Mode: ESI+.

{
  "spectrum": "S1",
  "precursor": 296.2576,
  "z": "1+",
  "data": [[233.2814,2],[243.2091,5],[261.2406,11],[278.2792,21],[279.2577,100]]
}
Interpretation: Composition C18H34NO2+; not identified further. This scan alone may not settle the call. tR 348 s.

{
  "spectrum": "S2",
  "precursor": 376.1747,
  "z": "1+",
  "data": [[91.0541,7,"C7H7+"],[100.1121,9],[128.9536,18],[153.1764,5],[182.8943,4],[209.1128,4],[214.0085,4],[247.7569,4],[263.0468,78],[264.0504,96,"C12H10NO6+"],[270.2435,10],[277.1361,4],[292.1731,10],[301.1741,7],[302.1877,7],[319.1090,36],[320.1130,100,"C16H18NO6+ (loss of C4H8)"],[320.2137,5],[321.9173,4],[347.9952,4],[355.0961,4]]
}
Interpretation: Tentative composition C20H26NO6+. This scan alone may not settle the call. tR 356 s.

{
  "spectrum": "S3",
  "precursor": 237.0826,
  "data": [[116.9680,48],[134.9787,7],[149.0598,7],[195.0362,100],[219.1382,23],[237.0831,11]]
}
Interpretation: Reads as calcium adduct ion (CaC8H21O3S+). tR 358 s.

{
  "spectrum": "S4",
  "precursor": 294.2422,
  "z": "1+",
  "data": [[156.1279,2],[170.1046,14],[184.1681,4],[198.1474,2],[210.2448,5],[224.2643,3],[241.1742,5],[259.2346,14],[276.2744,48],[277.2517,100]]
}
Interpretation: Tentative composition C18H32NO2+. This scan alone may not settle the call. Some main peaks are unassigned, so the spectrum may be mixed. tR 370 s.

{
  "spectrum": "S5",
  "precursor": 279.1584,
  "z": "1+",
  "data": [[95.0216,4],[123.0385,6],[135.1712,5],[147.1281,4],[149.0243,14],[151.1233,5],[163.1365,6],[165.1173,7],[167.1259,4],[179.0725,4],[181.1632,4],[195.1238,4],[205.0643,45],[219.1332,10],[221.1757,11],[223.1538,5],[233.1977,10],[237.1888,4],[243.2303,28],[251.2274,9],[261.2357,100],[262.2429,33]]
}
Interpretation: Tentative composition C16H23O4+. Some main peaks are unassigned, so the spectrum may be mixed. tR 375 s.

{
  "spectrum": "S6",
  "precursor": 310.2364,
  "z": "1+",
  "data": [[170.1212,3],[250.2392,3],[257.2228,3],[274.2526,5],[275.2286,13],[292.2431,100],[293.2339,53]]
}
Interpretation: Composition C18H32NO3+; not identified further. This scan alone may not settle the call. Some main peaks are unassigned, so the spectrum may be mixed. tR 400 s.

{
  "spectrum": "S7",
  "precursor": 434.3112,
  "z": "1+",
  "data": [[97.0753,2],[113.0829,3],[118.1011,3],[147.1165,3],[203.1345,2],[207.9090,2],[235.1828,3],[274.9099,3],[292.2006,4],[315.2409,4],[345.1964,13],[367.7739,2],[376.2600,100,"C21H34N3O3+ (loss of C2H6N2)"],[434.3131,34,"C23H40N5O3+ precursor"]]
}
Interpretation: Tentative composition C23H40N5O3+. This scan alone may not settle the call. tR 413 s.

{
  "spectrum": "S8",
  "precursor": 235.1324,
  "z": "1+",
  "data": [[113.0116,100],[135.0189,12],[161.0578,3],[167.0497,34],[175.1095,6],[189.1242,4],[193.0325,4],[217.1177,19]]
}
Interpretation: Composition C14H19O3+; not identified further. This scan alone may not settle the call. Some main peaks are unassigned, so the spectrum may be mixed. tR 439 s.

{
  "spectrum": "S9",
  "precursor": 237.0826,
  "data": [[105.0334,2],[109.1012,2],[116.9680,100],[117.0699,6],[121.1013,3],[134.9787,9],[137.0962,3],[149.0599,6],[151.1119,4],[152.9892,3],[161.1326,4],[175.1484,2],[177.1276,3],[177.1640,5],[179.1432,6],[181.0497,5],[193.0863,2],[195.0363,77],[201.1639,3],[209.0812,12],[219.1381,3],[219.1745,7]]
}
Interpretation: Reads as calcium adduct ion (CaC8H21O3S+). tR 443 s.

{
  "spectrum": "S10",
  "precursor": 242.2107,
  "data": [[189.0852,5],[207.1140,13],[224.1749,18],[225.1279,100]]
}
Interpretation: Tentative composition C14H28NO2+. Some main peaks are unassigned, so the spectrum may be mixed. tR 479 s.

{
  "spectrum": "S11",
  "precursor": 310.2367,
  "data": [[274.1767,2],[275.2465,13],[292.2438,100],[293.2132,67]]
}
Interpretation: Composition C18H32NO3+; not identified further. This scan alone may not settle the call. Some main peaks are unassigned, so the spectrum may be mixed. tR 480 s.

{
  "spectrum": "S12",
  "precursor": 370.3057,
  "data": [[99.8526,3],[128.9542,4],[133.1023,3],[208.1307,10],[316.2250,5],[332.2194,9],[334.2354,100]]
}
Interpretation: Tentative composition C20H40N3O3+. This scan alone may not settle the call. Some main peaks are unassigned, so the spectrum may be mixed. tR 504 s.

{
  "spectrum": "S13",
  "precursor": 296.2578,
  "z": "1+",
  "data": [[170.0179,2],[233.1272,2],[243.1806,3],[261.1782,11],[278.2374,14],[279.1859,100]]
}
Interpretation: Tentative composition C18H34NO2+. This ion alone may not settle the call. Some main peaks are unassigned, so the spectrum may be mixed. tR 524 s.

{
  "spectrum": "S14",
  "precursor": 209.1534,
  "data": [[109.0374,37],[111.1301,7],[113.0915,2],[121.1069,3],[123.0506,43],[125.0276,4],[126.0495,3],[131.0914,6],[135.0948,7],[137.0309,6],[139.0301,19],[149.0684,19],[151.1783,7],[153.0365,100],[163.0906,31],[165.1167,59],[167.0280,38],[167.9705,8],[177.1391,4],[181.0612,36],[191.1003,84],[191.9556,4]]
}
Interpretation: Composition C13H21O2+; not identified further. This scan alone may not settle the call. Some main peaks are unassigned, so the spectrum may be mixed. tR 538 s.

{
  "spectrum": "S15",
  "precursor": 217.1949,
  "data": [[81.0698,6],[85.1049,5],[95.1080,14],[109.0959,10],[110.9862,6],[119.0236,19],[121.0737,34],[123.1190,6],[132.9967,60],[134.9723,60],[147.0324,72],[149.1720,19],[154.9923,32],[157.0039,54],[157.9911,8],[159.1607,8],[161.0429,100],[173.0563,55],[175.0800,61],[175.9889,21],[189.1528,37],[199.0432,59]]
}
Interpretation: Composition C16H25+; not identified further. This scan alone may not settle the call. Some main peaks are unassigned, so the spectrum may be mixed. tR 539 s.

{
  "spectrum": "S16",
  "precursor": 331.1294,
  "data": [[98.9840,3],[101.0596,7,"C5H9O2+"],[175.0156,99,"C6H8O4P+"],[227.0471,7,"C10H12O4P+"],[231.0784,25,"C10H16O4P+"],[275.0683,26,"C11H16O6P+ (loss of C4H8)"],[331.1307,100,"C15H24O6P+ precursor"]]
}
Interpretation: Tentative composition C15H24O6P+. tR 558 s.
Candidates for C15H23O6P [M+H]+, with the chance of each: 15% CCCCOP(=O)(OCC1(CO)COC1)Oc1ccccc1 (in silico); 85% none of these

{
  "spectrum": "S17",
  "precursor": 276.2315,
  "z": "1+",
  "data": [[121.0480,3],[135.0567,8],[147.0998,3],[149.0846,10],[161.1015,13],[163.1053,7],[175.1102,10],[177.1093,4],[180.0955,2],[182.1276,2],[194.1447,4],[217.1675,3],[231.1908,4],[241.1733,39],[258.2805,8],[259.2058,100,"C18H27O+ (loss of NH3)"]]
}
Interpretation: Tentative composition C18H30NO+. tR 562 s.

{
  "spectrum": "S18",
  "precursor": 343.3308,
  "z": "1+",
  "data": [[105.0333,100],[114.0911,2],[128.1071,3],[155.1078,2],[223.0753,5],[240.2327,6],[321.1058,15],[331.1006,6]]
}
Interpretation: Tentative composition C20H43N2O2+. tR 563 s.

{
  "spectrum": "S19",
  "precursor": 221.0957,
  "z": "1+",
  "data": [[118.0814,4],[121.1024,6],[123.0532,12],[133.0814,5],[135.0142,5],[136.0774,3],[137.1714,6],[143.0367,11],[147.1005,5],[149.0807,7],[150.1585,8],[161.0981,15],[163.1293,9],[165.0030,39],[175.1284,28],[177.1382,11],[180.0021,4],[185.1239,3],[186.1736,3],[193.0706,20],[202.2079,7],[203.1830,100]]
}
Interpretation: Composition C16H13O+; not identified further. This scan alone may not settle the call. Some main peaks are unassigned, so the spectrum may be mixed. tR 573 s.

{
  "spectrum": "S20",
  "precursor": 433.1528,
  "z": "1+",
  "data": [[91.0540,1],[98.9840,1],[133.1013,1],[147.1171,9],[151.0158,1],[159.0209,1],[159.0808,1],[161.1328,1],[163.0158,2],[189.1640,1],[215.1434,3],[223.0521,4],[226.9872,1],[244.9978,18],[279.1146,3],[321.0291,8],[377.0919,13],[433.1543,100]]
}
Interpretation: Losses from the precursor: C4H8 to 377.0919. Small ions: 161.1328 C12H17+, 147.1171 C11H15+. Ranked ion formulas (unconfirmed): C19H31O7P2+ (score 0.42, explains 100%); C24H27NaO4P+ (score 0.13, explains 100%). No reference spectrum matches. tR 580 s.

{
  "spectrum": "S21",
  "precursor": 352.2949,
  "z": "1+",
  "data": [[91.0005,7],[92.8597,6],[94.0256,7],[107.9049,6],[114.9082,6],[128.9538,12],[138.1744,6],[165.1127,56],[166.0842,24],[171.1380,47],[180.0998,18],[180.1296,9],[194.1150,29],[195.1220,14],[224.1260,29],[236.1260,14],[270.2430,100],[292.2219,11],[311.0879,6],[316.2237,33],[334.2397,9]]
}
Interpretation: Tentative composition C20H38N3O2+. This scan alone may not settle the call. tR 584 s.

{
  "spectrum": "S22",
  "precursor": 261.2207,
  "data": [[93.0697,4,"C7H9+"],[95.0854,3,"C7H11+"],[107.0855,5,"C8H11+"],[109.1011,2,"C8H13+"],[121.1012,9,"C9H13+"],[133.1014,2,"C10H13+"],[135.1170,10,"C10H15+"],[145.1014,3,"C11H13+"],[147.1171,3,"C11H15+"],[149.1327,8,"C11H17+"],[159.1171,3,"C12H15+"],[161.1327,4,"C12H17+"],[163.1483,6,"C12H19+ (loss of C6H10O)"],[173.1327,3,"C13H17+ (loss of C5H12O)"],[177.1639,2,"C13H21+ (loss of C5H8O)"],[187.1119,3],[187.1485,2,"C14H19+ (loss of C4H10O)"],[201.1277,3],[215.1433,19],[243.1382,18],[243.2109,18,"C18H27+ (loss of H2O)"],[261.2214,100,"C18H29O+ precursor"]]
}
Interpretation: Composition C18H29O+; not identified further. tR 591 s.

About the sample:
Sample origin: Homo sapiens
Mass spectrometer: LTQ Orbitrap Velos
Treatment: MERS-CoV delta4b mutant infection
Time: 3 hours
Method: lipidomics, positive mode
Material: Calu-3 2B4 cells
Study: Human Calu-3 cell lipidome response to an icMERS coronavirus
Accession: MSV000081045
